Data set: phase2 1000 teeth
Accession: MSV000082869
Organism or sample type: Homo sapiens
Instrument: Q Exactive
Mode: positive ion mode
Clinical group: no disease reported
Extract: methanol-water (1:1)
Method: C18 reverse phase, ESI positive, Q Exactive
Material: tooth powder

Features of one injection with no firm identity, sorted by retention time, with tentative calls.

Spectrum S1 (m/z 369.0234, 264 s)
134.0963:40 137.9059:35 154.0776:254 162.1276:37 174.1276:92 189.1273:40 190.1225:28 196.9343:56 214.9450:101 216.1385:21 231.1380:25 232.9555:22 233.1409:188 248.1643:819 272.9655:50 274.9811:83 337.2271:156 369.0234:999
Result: Likely inorganic or metal-containing ion. This scan alone may not settle the call. Confidence 0.78.

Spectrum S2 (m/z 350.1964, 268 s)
81.0699:13 109.0646:25 120.0806:26 122.0962:20 141.0908:120[C8H13O2+] 148.0754:999[C9H10NO+] 151.0750:14 155.0699:14 169.0856:69[C9H13O3+] 201.1118:16 212.1429:14 214.1587:50[C15H20N+] 229.1067:22 258.1483:66[C16H20NO2+ loss of C3H8O3] 272.1639:63[C17H22NO2+ loss of C2H6O3] 286.1430:77[C17H20NO3+ loss of C2H8O2] 290.1738:26 318.1694:383[C18H24NO4+ loss of CH4O]
Result: Ion formula probably C19H28NO5+. Confidence 0.74.

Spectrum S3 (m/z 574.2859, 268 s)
173.0960:81[C12H13O+] 257.1538:58[C17H21O2+] 309.1482:51[C20H21O3+] 317.1744:93[C19H25O4+] 319.1542:158[C18H23O5+] 335.1849:90[C19H27O5+] 341.1747:76 359.1853:145 369.1695:87 377.1957:129[C21H29O6+] 387.1800:447 405.1907:90 419.2063:824 437.2168:999[C23H33O8+] 447.2010:102[C24H31O8+] 465.2117:559[C24H33O9+] 497.2379:337[C25H37O10+ loss of C2H7NO2] 525.2327:201[C26H37O11+ loss of CH7NO]
Result: Likely formula C27H40O12 ([M+NH4]+, ion C27H44NO12+). Confidence 0.71.

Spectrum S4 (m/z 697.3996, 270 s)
88.0394:27[C3H6NO2+] 113.0597:141[C6H9O2+] 212.1645:25[C12H22NO2+] 251.1729:58[C12H24N2NaO2+] 255.1704:43[C13H23N2O3+] 269.1832:42[C12H26N2NaO3+] 277.1515:24 295.1091:26 313.1730:46 321.1782:132 337.2101:40[C16H30N2NaO4+] 339.1891:298[C15H28N2NaO5+] 357.2013:22[C17H29N2O6+] 381.1994:73 385.2346:25 407.2156:175[C19H32N2NaO6+] 611.3636:96 697.4024:999[C32H58N4NaO11+ (precursor)]
Result: Ion formula probably C32H58N4NaO11+. Confidence 0.53.

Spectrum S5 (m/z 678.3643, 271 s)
95.0492:12 107.0491:73[C7H7O+] 113.0597:31 135.0804:999[C9H11O+] 147.0806:13 155.0700:17 161.0962:13 173.0961:75[C12H13O+] 187.0968:10 191.1067:23 209.1172:744[C12H17O3+] 230.0784:14 325.1797:106[C21H25O3+] 337.1275:12 369.1553:11 447.3480:10 493.2584:515[C30H37O6+]
Result: [M+NH4]+ of C39H48O9; best candidate, uncertain: CC(C)(c1ccc(OCC(O)CO)cc1)c1ccc(OCC(O)COc2ccc(C(C)(C)c3ccc(OCC(O)CO)cc3)cc2)cc1. Confidence 0.56.
Structure candidates for C39H48O9 [M+NH4]+, most likely first: CC(C)(c1ccc(OCC(O)CO)cc1)c1ccc(OCC(O)COc2ccc(C(C)(C)c3ccc(OCC(O)CO)cc3)cc2)cc1 (56%); COC(O)COc1ccc(C(C)(C)c2ccc(OCC(O)COc3ccc(C(C)(C)c4ccc(OCC(O)OC)cc4)cc3)cc2)cc1 (9%); other (35%)

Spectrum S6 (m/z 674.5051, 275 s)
81.0701:14 87.0442:23 97.0648:32 99.0804:76[C6H11O+] 101.0961:73[C6H13O+] 113.0598:55[C6H9O2+] 115.0754:238[C6H11O2+] 117.0910:999[C6H13O2+] 143.0704:15 157.1223:39 159.1380:27 175.1329:417[C9H19O3+] 233.1748:153[C12H25O4+] 251.1841:13 291.2164:32 447.3462:37 448.3500:14 533.2377:14
Result: Likely PPG (11), CC(O)COC(C)COC(C)COC(C)COC(C)COC(C)COC(C)COC(C)COC(C)COC(C)COC(C)CO (C33H68O12, [M+NH4]+). Confidence 0.71.
Structure candidates for C33H68O12 [M+NH4]+, most likely first: PPG (11), CC(O)COC(C)COC(C)COC(C)COC(C)COC(C)COC(C)COC(C)COC(C)COC(C)COC(C)CO (71%); other (29%)

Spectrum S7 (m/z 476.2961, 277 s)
101.0597:669[C5H9O2+] 113.0596:999[C6H9O2+] 135.0803:74[C9H11O+] 143.0703:81[C7H11O3+] 157.1010:67[C12H13+] 163.1116:70[C11H15O+] 191.1065:77[C12H15O2+] 196.0967:109[C10H14NO3+] 205.1223:76[C13H17O2+] 215.1069:117[C14H15O2+] 223.1329:74[C13H19O3+] 243.1015:159[C15H15O3+] 265.1431:81 275.1276:192 303.1224:76 307.1535:99 335.1487:226 367.1746:86
Result: Likely formula C22H38N2O8 ([M+NH4]+, ion C22H42N3O8+). Another ion of the same compound would help confirm this. Confidence 0.71.

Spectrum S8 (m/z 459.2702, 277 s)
91.0542:48[C7H7+] 101.0597:695[C5H9O2+] 105.0335:151[C7H5O+] 106.0369:32 109.0648:26 113.0597:999[C6H9O2+] 141.0908:178[C8H13O2+] 169.0860:68[C9H13O3+] 172.0730:25 201.1117:22 215.1069:38 221.0807:60[C12H13O4+] 243.1013:49[C15H15O3+] 255.1707:35 275.1272:41 307.1533:33 335.1487:44 399.1959:23
Result: Likely formula C22H38N2O8 ([M+H]+, ion C22H39N2O8+). Class: Carboxylic acids and derivatives. Confidence 0.80.

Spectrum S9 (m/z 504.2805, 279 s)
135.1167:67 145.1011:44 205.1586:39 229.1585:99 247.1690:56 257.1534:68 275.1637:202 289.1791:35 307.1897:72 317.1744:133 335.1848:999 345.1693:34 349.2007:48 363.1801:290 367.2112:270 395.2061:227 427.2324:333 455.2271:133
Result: Ion formula probably C24H42NO10+. This scan alone may not settle the call. Much of the strong signal is not assigned to this ion.

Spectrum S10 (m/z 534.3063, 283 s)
131.0703:106[C6H11O3+] 134.0964:131[C9H12N+] 160.1122:389[C11H14N+] 173.1325:214[C13H17+] 177.0910:97[C11H13O2+] 201.1274:320[C14H17O+] 211.1120:94[C15H15O+] 219.1256:120[C13H17NO2+•] 229.1224:551[C15H17O2+] 233.0809:98[C13H13O4+] 233.1536:119[C15H21O2+] 255.1223:210[C13H19O5+] 257.1171:202[C16H17O3+] 261.1484:487[C16H21O3+] 289.1431:415[C17H21O4+] 321.1694:121[C18H25O5+] 413.2171:999[C21H33O8+] 534.3008:316[C29H44NO8+ (precursor)]
Result: Ion formula probably C29H44NO8+. Confidence 0.82.

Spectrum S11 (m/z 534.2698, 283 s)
113.0597:105[C6H9O2+] 131.0703:129[C6H11O3+] 134.0964:134 160.1122:399[C11H14N+] 173.1325:199[C13H17+] 177.0910:101[C11H13O2+] 201.1274:316[C14H17O+] 211.1119:97[C15H15O+] 219.1255:130[C13H17NO2+•] 229.1224:552[C15H17O2+] 233.0809:101[C13H13O4+] 233.1536:116[C15H21O2+] 255.1222:218[C13H19O5+] 257.1171:193[C16H17O3+] 261.1484:480[C16H21O3+] 289.1431:404[C17H21O4+] 321.1694:120[C18H25O5+] 413.2171:999[C21H33O8+]
Result: Ion formula probably C28H40NO9+. Confidence 0.82.

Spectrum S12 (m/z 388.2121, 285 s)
107.0849:19 113.0598:70[C6H9O2+] 114.0629:31 120.0807:20 134.0963:21 148.1122:24 158.0968:25 186.0914:40 188.1070:72[C12H14NO+] 226.1237:34 240.1746:32 268.1693:334[C18H22NO+] 278.1552:25 296.1642:643[C19H22NO2+ loss of C3H8O3] 324.1588:23 328.1906:277[C20H26NO3+ loss of C2H4O2] 356.1859:999[C21H26NO4+ loss of CH4O] 388.2141:97[C22H30NO5+ (precursor)]
Result: Likely formula C22H29NO5 ([M+H]+, ion C22H30NO5+). Confidence 0.70.

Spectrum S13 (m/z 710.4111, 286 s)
89.0597:25 113.0595:999[C6H9O2+] 121.0646:20 133.0858:22 135.0802:135[C9H11O+] 157.0859:12 161.0960:73[C11H13O+] 179.1064:14 205.1222:25 223.1328:184[C13H19O3+] 267.1586:44[C15H23O4+]
Result: Likely formula C37H56O12 ([M+NH4]+, ion C37H60NO12+). Class: Benzene and substituted derivatives. Confidence 0.80.
Structure candidates for C37H56O12 [M+NH4]+, most likely first: C=C(C)C(=O)OCCOCCOCCOCCOCCOCCOCCOc1ccc(C(C)(C)c2ccc(OCCOCCO)cc2)cc1 (in silico) (13%); C=C(C)C(=O)OCCOCCOCCOCCOCCOCCOc1ccc(C(C)(C)c2ccc(OCCOCCOCCO)cc2)cc1 (in silico) (4%); other (83%)

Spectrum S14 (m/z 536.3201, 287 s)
115.0753:45[C6H11O2+] 134.0963:119 147.1166:51[C11H15+] 175.1118:46[C12H15O+] 175.1480:95[C13H19+] 185.1324:96[C14H17+] 203.1430:530[C14H19O+] 213.1273:82[C15H17O+] 231.1378:719[C15H19O2+] 235.1690:84[C15H23O2+] 245.1534:60[C16H21O2+] 259.1326:208[C16H19O3+] 263.1638:447[C16H23O3+] 291.1585:477[C17H23O4+] 319.1534:54[C18H23O5+] 323.1846:89[C18H27O5+] 415.2324:999[C21H35O8+] 536.3218:353[C29H46NO8+ (precursor)]
Result: Ion formula probably C29H46NO8+. This scan alone may not settle the call. Confidence 0.71.

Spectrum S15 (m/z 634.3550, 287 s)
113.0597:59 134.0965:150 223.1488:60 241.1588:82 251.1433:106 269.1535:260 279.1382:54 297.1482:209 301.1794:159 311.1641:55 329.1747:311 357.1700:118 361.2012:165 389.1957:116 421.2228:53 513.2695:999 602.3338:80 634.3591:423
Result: Small ions: 134.0965 C9H12N+, 113.0597 C6H9O2+.
